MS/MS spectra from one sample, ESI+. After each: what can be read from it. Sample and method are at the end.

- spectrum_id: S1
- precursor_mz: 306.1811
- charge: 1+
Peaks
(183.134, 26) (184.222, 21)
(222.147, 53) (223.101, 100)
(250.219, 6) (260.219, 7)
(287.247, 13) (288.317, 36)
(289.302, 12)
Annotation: Tentative composition C16H24N3O3+. A better scan would help confirm this. Retention 15.5 min.

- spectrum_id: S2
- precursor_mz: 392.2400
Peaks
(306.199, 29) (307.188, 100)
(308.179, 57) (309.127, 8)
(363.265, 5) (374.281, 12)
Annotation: Candidate ion formulas, none certain: C22H34NO5+ (62% of fragment height). Retention 15.5 min.

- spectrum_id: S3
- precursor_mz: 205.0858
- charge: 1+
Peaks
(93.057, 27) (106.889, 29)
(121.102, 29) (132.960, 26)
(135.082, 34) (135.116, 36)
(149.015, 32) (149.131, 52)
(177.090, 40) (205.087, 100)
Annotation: The ion is C12H13O3+. A better scan would help confirm this. Retention 15.5 min.

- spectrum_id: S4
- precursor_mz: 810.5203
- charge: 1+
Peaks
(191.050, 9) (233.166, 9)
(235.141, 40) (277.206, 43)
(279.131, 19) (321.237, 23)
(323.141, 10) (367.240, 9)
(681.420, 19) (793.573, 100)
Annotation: The ion is C40H76NO15+. A better scan would help confirm this. Some main peaks are unassigned, so the spectrum may be mixed. Retention 15.6 min.

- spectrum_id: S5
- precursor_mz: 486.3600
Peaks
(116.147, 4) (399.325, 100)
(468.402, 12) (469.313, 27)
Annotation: Candidate ion formulas, none certain: C27H52NO4S+ (32% of fragment height). Retention 15.7 min.

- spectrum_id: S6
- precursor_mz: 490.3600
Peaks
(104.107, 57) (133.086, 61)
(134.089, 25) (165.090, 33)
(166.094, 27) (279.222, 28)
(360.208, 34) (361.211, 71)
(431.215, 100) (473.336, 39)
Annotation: Mass differences fit NH3 to 473.336. Small ions: 104.107 C5H14NO+. Retention 15.8 min.

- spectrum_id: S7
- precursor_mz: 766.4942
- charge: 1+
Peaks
(103.039, 100) [C4H7O3+] (121.065, 8) [C8H9O+]
(133.086, 6) [C6H13O3+] (147.065, 11) [C6H11O4+]
(147.080, 6) [C10H11O+] (165.091, 8) [C10H13O2+]
(233.190, 21) [C16H25O+] (235.117, 5) [C10H19O6+]
(277.216, 27) [C18H29O2+]
Annotation: Tentatively CCCCCCCCc1ccc(OCCOCCOCCOCCOCCOCCOCCOCCOCCOCCOCCOCC(=O)O)cc1 or a related isomer (C38H68O14, [M+NH4]+). Retention 15.8 min.
Candidates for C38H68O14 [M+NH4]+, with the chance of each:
- 0.20 CCCCCCCCc1ccc(OCCOCCOCCOCCOCCOCCOCCOCCOCCOCCOCCOCC(=O)O)cc1
- 0.13 CC(C)(C)CC(C)(C)c1ccc(OCCOCCOCCOCCOCCOCCOCCOCCOCCOCCOCCOCC(=O)O)cc1 (in silico)
- 0.67 none of these

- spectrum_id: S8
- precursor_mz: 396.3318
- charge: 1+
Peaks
(133.086, 100) [C6H13O3+] (141.163, 4) [C10H21+]
(149.059, 7) (151.096, 9) [C6H15O4+]
(177.111, 21) [C8H17O4+] (195.122, 7) [C8H19O5+]
(229.215, 9) (239.148, 38) [C10H23O6+]
(340.175, 4) (379.304, 21) [C20H43O6+ loss of NH3]
Annotation: Tentatively 2-[2-[2-[2-(2-decoxyethoxy)ethoxy]ethoxy]ethoxy]ethanol, CCCCCCCCCCOCCOCCOCCOCCOCCO or a related isomer (C20H42O6, [M+NH4]+). Class: Organooxygen compounds. Retention 15.9 min.
Candidates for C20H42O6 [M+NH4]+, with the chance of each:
- 0.28 2-[2-[2-[2-(2-decoxyethoxy)ethoxy]ethoxy]ethoxy]ethanol, CCCCCCCCCCOCCOCCOCCOCCOCCO
- 0.05 CCCCCC(C)CCCOCCOCCOCCOCCOCCO
- 0.05 CCCCCCC(C)CCOCCOCCOCCOCCOCCO
- 0.04 CC(C)CCCCCCCOCCOCCOCCOCCOCCO
- 0.03 CCCCCCCC(C)COCCOCCOCCOCCOCCO
- 0.55 none of these

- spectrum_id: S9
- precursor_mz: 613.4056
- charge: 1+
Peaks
(216.081, 16) [C16H10N+] (298.204, 100)
(357.121, 17) (358.081, 23)
(399.351, 83) (416.273, 43)
(481.402, 100) [C28H53N2O4+] (538.438, 23)
(596.431, 15) (604.560, 17)
Annotation: C32H57N2O9+; most likely C32H56N2O9 as [M+H]+. No structure assigned. A better scan would help confirm this. Retention 16.2 min.

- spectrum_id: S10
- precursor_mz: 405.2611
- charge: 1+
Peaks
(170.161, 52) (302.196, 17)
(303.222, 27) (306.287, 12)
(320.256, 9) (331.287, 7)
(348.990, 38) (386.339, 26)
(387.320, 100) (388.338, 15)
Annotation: The ion is C22H38NaO5+. This ion alone may not settle the call. Retention 16.2 min.

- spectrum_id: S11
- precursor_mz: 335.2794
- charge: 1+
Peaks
(107.070, 9) [C4H11O3+] (133.086, 100)
(151.096, 16) [C6H15O4+] (177.112, 17)
(195.122, 44) [C8H19O5+]
Annotation: Tentatively 2-[2-[2-(2-decoxyethoxy)ethoxy]ethoxy]ethanol, CCCCCCCCCCOCCOCCOCCOCCO or a related isomer (C18H38O5, [M+H]+). Class: Organooxygen compounds. Retention 16.2 min.
Candidates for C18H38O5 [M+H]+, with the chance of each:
- 0.37 2-[2-[2-(2-decoxyethoxy)ethoxy]ethoxy]ethanol, CCCCCCCCCCOCCOCCOCCOCCO
- 0.05 2-[2-[2-[2-(8-methylnonoxy)ethoxy]ethoxy]ethoxy]ethanol, CC(C)CCCCCCCOCCOCCOCCOCCO
- 0.58 none of these

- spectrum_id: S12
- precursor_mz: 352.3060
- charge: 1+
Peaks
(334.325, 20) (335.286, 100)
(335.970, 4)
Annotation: Tentative composition C18H42NO5+. This ion alone may not settle the call. Some main peaks are unassigned, so the spectrum may be mixed. Retention 16.2 min.

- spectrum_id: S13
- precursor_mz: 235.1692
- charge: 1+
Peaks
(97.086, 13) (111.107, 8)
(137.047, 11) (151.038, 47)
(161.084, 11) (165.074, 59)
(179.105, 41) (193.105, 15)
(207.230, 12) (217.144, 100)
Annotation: The ion is C15H23O2+. A better scan would help confirm this. Some main peaks are unassigned, so the spectrum may be mixed. Retention 16.3 min.

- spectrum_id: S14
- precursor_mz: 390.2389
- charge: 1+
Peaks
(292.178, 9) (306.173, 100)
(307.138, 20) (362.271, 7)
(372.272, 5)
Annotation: Tentative composition C21H32N3O4+. A better scan would help confirm this. Retention 16.4 min.

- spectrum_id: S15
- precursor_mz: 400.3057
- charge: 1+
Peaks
(121.064, 26) [C8H9O+] (133.086, 21)
(165.090, 36) [C10H13O2+] (177.112, 5)
(183.101, 5) [C10H15O3+] (209.117, 13) [C12H17O3+]
(233.189, 5) (271.153, 100) [C14H23O5+]
(277.214, 7)
Annotation: Tentatively Triton X-45(n=4), CC(C)(C)CC(C)(C)c1ccc(OCCOCCOCCOCCO)cc1 or a related isomer (C22H38O5, [M+NH4]+). Retention 16.5 min.
Candidates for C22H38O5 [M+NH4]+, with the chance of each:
- 0.43 Triton X-45(n=4), CC(C)(C)CC(C)(C)c1ccc(OCCOCCOCCOCCO)cc1
- 0.04 CCCCCC(C)(C)c1ccc(OCCOCCOCCOCCO)cc1
- 0.53 none of these

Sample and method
Species: Homo sapiens
Instrument: LTQ Orbitrap Velos
Material: primary lung fibroblasts
Treatment: icMERS-CoV infection
Method: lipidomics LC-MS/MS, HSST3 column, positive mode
Time: 36 h
Data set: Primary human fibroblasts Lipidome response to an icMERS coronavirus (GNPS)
